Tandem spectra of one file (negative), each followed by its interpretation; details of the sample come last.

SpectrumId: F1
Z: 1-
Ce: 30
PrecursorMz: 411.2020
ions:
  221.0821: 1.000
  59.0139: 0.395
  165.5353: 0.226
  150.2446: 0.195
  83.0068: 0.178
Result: Best ion formula, uncertain: C21H31O8-. (p = 0.86). Eluted at 0.8 min.
Fragment ions: 59.0139 C2H3O2-; 221.0821 C12H13O4-

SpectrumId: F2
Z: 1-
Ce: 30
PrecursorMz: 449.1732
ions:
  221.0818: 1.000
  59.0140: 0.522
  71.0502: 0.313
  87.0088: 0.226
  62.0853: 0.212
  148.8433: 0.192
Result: Formula candidates: C23H30O7P- (75% of fragment height). The first would be C23H31O7P as [M-H]-. Under C23H30O7P-: fragment formulas: 221.0818 C12H13O4-, 87.0088 C3H3O3-, 71.0502 C4H7O-, 59.0140 C2H3O2-. Eluted at 0.7 min.

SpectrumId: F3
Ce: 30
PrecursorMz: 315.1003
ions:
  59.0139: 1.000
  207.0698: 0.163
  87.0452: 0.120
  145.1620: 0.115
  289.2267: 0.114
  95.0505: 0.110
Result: Best ion formula, uncertain: C15H20ClO5-. (p = 0.65). Eluted at 0.8 min.
Fragment ions: 59.0139 C2H3O2-; 87.0452 C4H7O2-; 95.0505 C6H7O-

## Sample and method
Source: Caenorhabditis elegans
Mass spectrometer: Thermo Orbitrap ID-X Tribrid
Time: day 1 adult
Medium: NGM plates with OP50, 51 mM NaCl
Genotype: osm-8(dr170) mutant
Method: negative mode lipidomics, C18
Material: whole worms (day 1 adults)
Run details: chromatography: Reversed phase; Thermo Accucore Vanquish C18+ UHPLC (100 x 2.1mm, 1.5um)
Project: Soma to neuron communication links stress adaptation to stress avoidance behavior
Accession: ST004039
